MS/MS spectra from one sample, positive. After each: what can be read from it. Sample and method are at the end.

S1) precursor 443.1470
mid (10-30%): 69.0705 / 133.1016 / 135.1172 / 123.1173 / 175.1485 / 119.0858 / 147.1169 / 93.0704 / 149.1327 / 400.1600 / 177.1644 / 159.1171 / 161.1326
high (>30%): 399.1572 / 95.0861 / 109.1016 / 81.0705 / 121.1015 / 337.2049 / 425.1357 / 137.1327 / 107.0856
Small ions: 161.1326 C12H17+, 159.1171 C12H15+, 149.1327 C11H17+, 147.1169 C11H15+, 137.1327 C10H17+, 135.1172 C10H15+, 133.1016 C10H13+, 123.1173 C9H15+, 121.1015 C9H13+, 119.0858 C9H11+, 109.1016 C8H13+, 107.0856 C8H11+, 95.0861 C7H11+, 93.0704 C7H9+, 81.0705 C6H9+, 69.0705 C5H9+. Retention 350 s.

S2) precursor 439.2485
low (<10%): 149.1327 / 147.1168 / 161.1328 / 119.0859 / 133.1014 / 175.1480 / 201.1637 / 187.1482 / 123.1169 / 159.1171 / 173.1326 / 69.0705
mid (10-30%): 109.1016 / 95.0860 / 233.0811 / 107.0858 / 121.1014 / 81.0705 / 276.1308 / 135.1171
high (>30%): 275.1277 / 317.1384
Small ions: 173.1326 C13H17+, 161.1328 C12H17+, 159.1171 C12H15+, 149.1327 C11H17+, 147.1168 C11H15+, 135.1171 C10H15+, 133.1014 C10H13+, 123.1169 C9H15+, 121.1014 C9H13+, 119.0859 C9H11+, 109.1016 C8H13+, 107.0858 C8H11+, 95.0860 C7H11+, 81.0705 C6H9+, 69.0705 C5H9+. Retention 393 s.

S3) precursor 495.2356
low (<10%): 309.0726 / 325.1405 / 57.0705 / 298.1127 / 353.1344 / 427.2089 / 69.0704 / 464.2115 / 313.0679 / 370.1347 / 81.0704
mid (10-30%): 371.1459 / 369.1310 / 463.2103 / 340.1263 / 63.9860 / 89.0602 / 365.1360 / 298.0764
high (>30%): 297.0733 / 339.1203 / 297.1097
Small ions: 89.0602 C4H9O2+. Retention 400 s.

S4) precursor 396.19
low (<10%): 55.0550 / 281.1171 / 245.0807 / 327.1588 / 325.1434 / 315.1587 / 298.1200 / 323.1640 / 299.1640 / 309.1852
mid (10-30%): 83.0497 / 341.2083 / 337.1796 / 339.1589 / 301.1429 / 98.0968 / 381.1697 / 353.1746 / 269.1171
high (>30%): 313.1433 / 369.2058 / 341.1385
Small ions: 98.0968 C6H12N+, 83.0497 C5H7O+. Retention 381 s.

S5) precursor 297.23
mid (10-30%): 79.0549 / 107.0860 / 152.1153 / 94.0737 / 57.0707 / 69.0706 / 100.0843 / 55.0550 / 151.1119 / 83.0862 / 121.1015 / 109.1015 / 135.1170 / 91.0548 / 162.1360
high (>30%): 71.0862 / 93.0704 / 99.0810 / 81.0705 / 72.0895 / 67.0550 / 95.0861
Small ions: 135.1170 C10H15+, 121.1015 C9H13+, 109.1015 C8H13+, 107.0860 C8H11+, 95.0861 C7H11+, 93.0704 C7H9+, 91.0548 C7H7+, 83.0862 C6H11+, 81.0705 C6H9+, 79.0549 C6H7+, 71.0862 C5H11+. Retention 353 s.

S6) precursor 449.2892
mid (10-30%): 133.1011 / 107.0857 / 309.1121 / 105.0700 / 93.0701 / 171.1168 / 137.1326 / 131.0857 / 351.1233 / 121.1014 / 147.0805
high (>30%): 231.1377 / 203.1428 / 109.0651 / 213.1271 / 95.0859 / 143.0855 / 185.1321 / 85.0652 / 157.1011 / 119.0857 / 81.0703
Small ions: 171.1168 C13H15+, 157.1011 C12H13+, 143.0855 C11H11+, 137.1326 C10H17+, 133.1011 C10H13+, 131.0857 C10H11+, 121.1014 C9H13+, 119.0857 C9H11+, 109.0651 C7H9O+, 107.0857 C8H11+, 105.0700 C8H9+, 95.0859 C7H11+, 93.0701 C7H9+, 85.0652 C5H9O+, 81.0703 C6H9+. Retention 381 s.

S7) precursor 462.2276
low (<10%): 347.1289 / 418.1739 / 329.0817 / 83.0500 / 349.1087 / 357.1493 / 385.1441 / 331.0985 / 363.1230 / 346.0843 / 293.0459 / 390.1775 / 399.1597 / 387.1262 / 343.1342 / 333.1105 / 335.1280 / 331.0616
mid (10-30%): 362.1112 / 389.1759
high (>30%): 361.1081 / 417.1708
Not annotated. Retention 372 s.

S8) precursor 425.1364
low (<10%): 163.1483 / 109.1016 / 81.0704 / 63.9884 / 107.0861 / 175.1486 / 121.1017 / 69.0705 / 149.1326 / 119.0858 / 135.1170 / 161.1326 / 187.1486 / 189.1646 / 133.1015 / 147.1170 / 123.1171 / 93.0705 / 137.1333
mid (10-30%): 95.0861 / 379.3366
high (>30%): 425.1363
Small ions: 163.1483 C12H19+, 161.1326 C12H17+, 149.1326 C11H17+, 147.1170 C11H15+, 137.1333 C10H17+, 135.1170 C10H15+, 133.1015 C10H13+, 123.1171 C9H15+, 121.1017 C9H13+, 119.0858 C9H11+, 109.1016 C8H13+, 107.0861 C8H11+, 95.0861 C7H11+, 93.0705 C7H9+, 81.0704 C6H9+, 69.0705 C5H9+. Retention 368 s.

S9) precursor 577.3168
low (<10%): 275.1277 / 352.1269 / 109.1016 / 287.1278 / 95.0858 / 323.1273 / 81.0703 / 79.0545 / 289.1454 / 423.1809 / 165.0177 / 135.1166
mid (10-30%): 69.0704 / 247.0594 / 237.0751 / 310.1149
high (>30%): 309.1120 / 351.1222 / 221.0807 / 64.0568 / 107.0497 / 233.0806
Small ions: 109.1016 C8H13+, 107.0497 C7H7O+, 69.0704 C5H9+. Retention 387 s.

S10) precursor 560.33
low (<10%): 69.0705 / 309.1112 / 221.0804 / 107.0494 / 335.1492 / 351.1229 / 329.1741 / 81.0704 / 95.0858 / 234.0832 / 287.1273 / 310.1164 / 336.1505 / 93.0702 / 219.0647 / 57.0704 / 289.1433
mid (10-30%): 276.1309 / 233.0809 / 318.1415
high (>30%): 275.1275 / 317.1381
Small ions: 107.0494 C7H7O+, 69.0705 C5H9+. Retention 377 s.

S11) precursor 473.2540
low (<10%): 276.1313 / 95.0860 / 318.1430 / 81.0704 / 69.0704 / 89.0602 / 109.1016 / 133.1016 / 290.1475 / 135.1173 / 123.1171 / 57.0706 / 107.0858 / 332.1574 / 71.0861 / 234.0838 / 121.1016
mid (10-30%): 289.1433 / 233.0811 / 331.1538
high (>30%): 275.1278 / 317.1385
Small ions: 95.0860 C7H11+, 81.0704 C6H9+. Retention 400 s.

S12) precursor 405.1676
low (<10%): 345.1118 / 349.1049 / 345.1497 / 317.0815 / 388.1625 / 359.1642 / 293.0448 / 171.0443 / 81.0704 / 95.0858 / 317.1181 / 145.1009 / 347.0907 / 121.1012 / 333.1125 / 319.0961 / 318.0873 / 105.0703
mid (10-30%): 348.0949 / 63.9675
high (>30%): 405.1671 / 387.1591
Small ions: 95.0858 C7H11+, 81.0704 C6H9+. Retention 370 s.

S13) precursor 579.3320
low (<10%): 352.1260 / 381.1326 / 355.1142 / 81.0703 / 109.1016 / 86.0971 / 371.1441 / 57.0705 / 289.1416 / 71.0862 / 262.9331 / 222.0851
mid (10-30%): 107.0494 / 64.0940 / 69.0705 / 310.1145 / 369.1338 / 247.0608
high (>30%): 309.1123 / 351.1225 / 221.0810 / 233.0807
Small ions: 107.0494 C7H7O+, 69.0705 C5H9+. Retention 369 s.

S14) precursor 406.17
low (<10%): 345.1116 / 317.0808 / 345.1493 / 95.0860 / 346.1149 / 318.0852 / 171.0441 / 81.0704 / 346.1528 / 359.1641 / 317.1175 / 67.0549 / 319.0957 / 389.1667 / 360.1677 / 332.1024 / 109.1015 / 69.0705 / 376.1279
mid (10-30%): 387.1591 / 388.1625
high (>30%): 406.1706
Small ions: 109.1015 C8H13+, 95.0860 C7H11+, 81.0704 C6H9+, 69.0705 C5H9+, 67.0549 C5H7+. Retention 371 s.

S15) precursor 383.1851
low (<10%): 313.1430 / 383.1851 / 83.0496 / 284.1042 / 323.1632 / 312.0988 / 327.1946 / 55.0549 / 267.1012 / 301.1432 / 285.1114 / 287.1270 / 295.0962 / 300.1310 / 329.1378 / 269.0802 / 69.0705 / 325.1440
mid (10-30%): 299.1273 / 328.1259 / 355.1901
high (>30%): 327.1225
Small ions: 83.0496 C5H7O+. Retention 366 s.

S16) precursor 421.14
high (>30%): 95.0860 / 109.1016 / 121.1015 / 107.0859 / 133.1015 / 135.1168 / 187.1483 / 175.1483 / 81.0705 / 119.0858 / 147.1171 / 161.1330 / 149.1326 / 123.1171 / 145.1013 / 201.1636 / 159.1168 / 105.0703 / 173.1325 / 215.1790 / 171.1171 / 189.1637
Small ions: 173.1325 C13H17+, 171.1171 C13H15+, 161.1330 C12H17+, 159.1168 C12H15+, 149.1326 C11H17+, 147.1171 C11H15+, 145.1013 C11H13+, 135.1168 C10H15+, 133.1015 C10H13+, 123.1171 C9H15+, 121.1015 C9H13+, 119.0858 C9H11+, 109.1016 C8H13+, 107.0859 C8H11+, 105.0703 C8H9+, 95.0860 C7H11+, 81.0705 C6H9+. Retention 369 s.

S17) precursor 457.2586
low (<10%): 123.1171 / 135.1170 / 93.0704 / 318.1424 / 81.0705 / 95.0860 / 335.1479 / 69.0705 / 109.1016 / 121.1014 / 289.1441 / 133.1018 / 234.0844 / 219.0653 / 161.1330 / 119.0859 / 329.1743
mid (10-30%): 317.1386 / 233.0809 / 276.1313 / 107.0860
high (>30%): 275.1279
Small ions: 123.1171 C9H15+, 107.0860 C8H11+. Retention 384 s.

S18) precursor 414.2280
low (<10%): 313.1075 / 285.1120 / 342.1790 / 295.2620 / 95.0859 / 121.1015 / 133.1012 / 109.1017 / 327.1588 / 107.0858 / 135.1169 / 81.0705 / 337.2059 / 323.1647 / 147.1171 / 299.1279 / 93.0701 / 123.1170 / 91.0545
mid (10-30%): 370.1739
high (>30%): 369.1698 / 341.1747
No annotation. Retention 358 s.

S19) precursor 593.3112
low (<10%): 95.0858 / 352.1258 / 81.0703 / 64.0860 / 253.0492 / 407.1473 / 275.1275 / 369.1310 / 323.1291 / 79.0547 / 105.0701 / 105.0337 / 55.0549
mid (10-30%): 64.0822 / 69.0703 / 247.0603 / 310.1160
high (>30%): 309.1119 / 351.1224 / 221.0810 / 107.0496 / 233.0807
Small ions: 107.0496 C7H7O+, 95.0858 C7H11+, 81.0703 C6H9+, 69.0703 C5H9+. Retention 385 s.

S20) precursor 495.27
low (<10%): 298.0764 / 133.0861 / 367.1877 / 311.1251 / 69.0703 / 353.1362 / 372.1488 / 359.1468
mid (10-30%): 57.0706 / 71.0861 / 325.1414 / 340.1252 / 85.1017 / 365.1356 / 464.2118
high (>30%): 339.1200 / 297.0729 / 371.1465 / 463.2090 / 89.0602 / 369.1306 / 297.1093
Small ions: 133.0861 C6H13O3+, 89.0602 C4H9O2+, 85.1017 C6H13+, 71.0861 C5H11+, 69.0703 C5H9+. Retention 406 s.

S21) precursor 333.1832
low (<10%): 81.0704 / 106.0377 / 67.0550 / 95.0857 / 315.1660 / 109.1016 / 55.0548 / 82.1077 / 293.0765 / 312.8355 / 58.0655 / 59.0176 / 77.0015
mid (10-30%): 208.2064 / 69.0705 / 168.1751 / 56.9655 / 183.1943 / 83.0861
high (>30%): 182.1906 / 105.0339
Small ions: 168.1751 C11H22N+, 109.1016 C8H13+, 95.0857 C7H11+, 83.0861 C6H11+, 81.0704 C6H9+, 69.0705 C5H9+, 58.0655 C3H8N+, 55.0548 C4H7+. Retention 363 s.

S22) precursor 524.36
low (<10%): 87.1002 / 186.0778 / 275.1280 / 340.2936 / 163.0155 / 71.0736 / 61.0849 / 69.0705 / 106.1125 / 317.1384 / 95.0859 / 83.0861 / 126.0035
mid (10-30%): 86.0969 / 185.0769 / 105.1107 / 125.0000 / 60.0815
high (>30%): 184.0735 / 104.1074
Small ions: 104.1074 C5H14NO+, 86.0969 C5H12N+. Retention 372 s.

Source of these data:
Organism: Euphorbiaceae
MS platform: Q-Exactive Plus
Preparation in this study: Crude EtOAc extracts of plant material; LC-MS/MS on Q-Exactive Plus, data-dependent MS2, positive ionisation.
Setting: New Caledonia
Material: plant crude extract
Extract: ethyl acetate
Method: Q-Exactive Plus, ddMS2, positive mode
Study: New Caledonian Euphorbiaceae part2
Accession: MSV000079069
